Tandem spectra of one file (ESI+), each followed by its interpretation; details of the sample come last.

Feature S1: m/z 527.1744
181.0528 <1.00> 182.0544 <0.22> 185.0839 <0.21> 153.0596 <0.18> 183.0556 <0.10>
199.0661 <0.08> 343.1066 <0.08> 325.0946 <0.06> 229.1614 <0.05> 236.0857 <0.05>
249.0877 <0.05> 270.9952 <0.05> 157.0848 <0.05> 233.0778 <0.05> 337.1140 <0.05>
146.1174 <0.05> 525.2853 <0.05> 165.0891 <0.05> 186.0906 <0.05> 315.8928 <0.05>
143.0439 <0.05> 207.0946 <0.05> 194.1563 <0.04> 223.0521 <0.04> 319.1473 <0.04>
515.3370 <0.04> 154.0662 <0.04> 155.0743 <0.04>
Best ion formula, uncertain: C24H31O13+. A better scan would help confirm this. Much of the strong signal is not assigned to this ion. Eluted at 4.1 min.

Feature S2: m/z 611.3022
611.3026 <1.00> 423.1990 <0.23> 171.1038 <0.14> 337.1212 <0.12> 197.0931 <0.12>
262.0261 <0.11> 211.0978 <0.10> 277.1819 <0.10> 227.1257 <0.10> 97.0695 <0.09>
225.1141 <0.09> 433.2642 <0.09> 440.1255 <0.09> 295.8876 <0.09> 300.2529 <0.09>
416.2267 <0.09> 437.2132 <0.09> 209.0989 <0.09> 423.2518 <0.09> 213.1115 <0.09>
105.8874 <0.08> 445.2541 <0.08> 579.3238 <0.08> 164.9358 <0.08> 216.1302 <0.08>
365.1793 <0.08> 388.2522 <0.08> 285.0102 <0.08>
Composition C29H48NaO12+; not identified further. This ion alone may not settle the call. Eluted at 6.0 min.

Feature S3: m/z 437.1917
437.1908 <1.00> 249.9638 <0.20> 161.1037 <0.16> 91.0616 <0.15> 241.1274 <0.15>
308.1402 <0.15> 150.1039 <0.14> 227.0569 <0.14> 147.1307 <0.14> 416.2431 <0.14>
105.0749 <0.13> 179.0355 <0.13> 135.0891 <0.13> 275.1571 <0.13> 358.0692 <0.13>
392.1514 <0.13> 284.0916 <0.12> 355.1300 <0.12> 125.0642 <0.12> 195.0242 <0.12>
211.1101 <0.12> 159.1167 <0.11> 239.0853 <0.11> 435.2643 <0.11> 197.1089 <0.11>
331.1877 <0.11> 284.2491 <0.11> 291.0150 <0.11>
Best ion formula, uncertain: C24H30NaO6+. A better scan would help confirm this. Much of the strong signal is not assigned to this ion. Eluted at 6.1 min.

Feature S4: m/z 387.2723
205.1333 <1.00> [C12H17N2O+ (loss of C8H19N2NaO)] 178.1240 <0.23> 206.1358 <0.14> 233.0778 <0.11> 198.0197 <0.07>
114.0462 <0.06> 115.0737 <0.06> 81.0826 <0.06> 258.9463 <0.06> 105.0525 <0.05>
126.0241 <0.05> 200.0135 <0.05> 177.0542 <0.05> 305.0771 <0.05> 105.0383 <0.05>
163.0319 <0.05> 201.1283 <0.05> [C14H17O+ (loss of C6H19N4NaO)] 289.1158 <0.05> 385.1889 <0.05> 207.1375 <0.05>
279.0550 <0.05> 307.1465 <0.04> 331.1297 <0.04> 302.7415 <0.04> 183.1037 <0.04>
207.1003 <0.04> 69.0090 <0.04> [C2HN2O+] 186.1204 <0.04> [C6H17N3NaO2+]
Composition C20H36N4NaO2+; not identified further. A better scan would help confirm this. (p = 0.95). Eluted at 4.1 min.

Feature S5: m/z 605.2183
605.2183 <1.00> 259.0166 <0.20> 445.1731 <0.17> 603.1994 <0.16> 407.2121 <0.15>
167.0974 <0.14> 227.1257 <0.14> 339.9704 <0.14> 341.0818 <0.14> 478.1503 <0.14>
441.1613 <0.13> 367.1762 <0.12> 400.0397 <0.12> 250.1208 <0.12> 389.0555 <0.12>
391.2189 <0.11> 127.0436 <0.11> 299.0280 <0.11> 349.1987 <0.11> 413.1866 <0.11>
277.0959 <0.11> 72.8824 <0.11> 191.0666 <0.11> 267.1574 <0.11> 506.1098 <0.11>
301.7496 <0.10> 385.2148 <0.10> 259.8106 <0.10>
Best ion formula, uncertain: C28H38NaO13+. This ion alone may not settle the call. Eluted at 3.5 min.

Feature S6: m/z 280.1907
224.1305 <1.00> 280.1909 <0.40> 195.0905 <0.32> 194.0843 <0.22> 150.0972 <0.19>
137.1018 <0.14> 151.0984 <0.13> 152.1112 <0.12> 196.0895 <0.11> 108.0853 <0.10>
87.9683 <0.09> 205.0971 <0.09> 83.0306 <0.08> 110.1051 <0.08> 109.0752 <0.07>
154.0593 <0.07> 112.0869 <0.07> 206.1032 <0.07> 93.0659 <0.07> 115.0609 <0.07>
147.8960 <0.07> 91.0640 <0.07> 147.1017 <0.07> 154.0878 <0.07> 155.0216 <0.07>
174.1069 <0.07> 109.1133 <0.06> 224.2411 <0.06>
Best ion formula, uncertain: C16H26NO3+. Much of the strong signal is not assigned to this ion. Eluted at 6.8 min.

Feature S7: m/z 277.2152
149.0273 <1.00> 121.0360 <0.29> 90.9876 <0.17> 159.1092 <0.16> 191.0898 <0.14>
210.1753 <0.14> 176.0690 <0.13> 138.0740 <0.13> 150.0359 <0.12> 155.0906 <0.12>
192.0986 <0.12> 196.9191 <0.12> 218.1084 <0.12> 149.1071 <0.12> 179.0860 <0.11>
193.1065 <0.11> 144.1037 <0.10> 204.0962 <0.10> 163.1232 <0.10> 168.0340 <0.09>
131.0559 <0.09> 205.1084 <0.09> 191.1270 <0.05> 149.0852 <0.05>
No confident formula. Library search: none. Eluted at 7.4 min.

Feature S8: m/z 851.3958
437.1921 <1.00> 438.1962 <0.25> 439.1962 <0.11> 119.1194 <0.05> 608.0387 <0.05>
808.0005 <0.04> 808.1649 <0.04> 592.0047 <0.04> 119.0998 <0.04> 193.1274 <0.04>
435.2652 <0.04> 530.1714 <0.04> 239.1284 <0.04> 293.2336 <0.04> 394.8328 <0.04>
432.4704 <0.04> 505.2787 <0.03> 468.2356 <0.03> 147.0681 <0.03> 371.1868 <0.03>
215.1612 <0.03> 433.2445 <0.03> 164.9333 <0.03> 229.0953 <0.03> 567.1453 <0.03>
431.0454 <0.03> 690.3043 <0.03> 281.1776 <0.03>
Best ion formula, uncertain: C48H60NaO12+. A better scan would help confirm this. (p = 0.71). Eluted at 6.2 min.

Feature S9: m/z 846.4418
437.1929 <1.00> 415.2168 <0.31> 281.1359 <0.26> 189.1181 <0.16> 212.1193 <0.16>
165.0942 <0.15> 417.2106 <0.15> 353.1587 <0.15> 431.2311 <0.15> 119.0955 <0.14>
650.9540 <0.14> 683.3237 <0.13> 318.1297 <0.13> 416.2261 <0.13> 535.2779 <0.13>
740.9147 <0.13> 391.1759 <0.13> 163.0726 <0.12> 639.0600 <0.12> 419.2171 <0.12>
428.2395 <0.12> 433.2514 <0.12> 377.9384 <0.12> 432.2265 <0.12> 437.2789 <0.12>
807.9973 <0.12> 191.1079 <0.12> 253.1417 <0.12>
Best ion formula, uncertain: C48H64NO12+. This ion alone may not settle the call. Eluted at 6.2 min.

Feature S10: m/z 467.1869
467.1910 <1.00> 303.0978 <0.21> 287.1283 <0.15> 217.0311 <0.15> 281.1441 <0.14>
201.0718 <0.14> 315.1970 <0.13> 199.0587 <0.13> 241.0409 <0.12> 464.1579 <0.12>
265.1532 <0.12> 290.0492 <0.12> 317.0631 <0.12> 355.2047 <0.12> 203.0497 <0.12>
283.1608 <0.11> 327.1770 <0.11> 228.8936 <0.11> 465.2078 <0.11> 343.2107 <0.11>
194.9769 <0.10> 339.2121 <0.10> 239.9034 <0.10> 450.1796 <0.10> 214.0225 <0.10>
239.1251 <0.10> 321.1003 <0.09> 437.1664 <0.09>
Best ion formula, uncertain: C21H32NaO10+. A better scan would help confirm this. Eluted at 3.4 min.

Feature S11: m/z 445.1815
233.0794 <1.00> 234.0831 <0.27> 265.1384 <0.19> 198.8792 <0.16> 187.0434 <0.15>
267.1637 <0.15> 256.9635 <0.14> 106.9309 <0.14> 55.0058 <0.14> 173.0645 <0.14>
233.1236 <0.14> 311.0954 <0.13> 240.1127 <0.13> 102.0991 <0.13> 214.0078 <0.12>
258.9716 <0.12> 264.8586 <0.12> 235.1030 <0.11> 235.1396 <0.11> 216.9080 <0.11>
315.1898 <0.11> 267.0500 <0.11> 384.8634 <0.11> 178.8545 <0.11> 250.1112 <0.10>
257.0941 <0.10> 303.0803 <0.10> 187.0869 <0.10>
Best ion formula, uncertain: C22H30NaO8+. A better scan would help confirm this. Much of the strong signal is not assigned to this ion. Eluted at 3.9 min.

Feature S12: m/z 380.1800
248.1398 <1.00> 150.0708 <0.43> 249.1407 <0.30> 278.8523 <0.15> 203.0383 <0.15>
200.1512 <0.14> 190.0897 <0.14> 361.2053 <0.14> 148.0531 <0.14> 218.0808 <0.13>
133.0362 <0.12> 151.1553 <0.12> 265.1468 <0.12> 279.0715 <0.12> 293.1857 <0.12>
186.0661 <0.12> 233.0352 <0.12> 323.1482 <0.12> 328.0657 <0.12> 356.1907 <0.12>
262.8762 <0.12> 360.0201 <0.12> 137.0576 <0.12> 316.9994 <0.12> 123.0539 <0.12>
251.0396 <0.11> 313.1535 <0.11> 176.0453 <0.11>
Best ion formula, uncertain: C18H26N3O6+. A better scan would help confirm this. Eluted at 3.9 min.

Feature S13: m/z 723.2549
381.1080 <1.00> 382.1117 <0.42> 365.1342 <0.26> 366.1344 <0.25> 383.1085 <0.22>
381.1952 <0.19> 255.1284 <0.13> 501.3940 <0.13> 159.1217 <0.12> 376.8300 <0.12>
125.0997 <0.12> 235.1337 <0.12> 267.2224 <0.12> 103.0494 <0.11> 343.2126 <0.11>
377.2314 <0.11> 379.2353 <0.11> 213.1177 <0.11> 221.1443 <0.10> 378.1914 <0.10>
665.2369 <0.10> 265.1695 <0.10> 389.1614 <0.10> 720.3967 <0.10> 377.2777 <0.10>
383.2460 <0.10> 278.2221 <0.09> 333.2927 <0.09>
Small ions: 103.0494 C3H7N2O2+. No confident formula. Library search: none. Eluted at 7.3 min.

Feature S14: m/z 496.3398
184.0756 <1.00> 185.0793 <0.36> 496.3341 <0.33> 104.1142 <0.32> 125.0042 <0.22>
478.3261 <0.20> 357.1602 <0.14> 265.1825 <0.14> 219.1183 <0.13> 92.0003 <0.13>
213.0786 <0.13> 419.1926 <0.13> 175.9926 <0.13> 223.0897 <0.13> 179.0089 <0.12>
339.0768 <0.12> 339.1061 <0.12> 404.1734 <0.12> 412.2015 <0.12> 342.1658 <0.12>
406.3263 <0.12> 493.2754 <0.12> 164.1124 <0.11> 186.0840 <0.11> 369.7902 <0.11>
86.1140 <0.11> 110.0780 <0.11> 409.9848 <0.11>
Best ion formula, uncertain: C24H51NO7P+. Eluted at 6.8 min.

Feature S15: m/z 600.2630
249.1146 <1.00> [C17H15NO+•] 233.1157 <0.20> [C14H17O3+] 250.1150 <0.18> 187.0828 <0.16> 365.2096 <0.15>
325.0771 <0.14> [C11H17O11+] 232.1032 <0.14> 267.1509 <0.14> 591.1631 <0.14> 175.0734 <0.13>
389.1614 <0.13> [C21H25O7+] 251.1121 <0.13> [C10H19O7+] 306.0952 <0.13> [C12H18O9+•] 299.1173 <0.12> 391.2071 <0.12>
273.9317 <0.12> 339.1779 <0.12> 363.1839 <0.12> 209.0414 <0.12> 248.9998 <0.12>
252.1273 <0.11> 267.1218 <0.11> [C14H19O5+] 401.9583 <0.11> 127.0414 <0.11> 140.9996 <0.11>
219.1097 <0.11> 370.1456 <0.11> 339.1389 <0.11>
Composition C28H42NO13+; not identified further. A better scan would help confirm this. (p = 0.97). Eluted at 3.6 min.

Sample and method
Sample origin: Mus musculus
Acquired on: maXis
Sex: female
Genotype: germ free
Method: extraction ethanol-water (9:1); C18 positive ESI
Extract: ethanol-water (9:1)
Health: healthy
Dataset: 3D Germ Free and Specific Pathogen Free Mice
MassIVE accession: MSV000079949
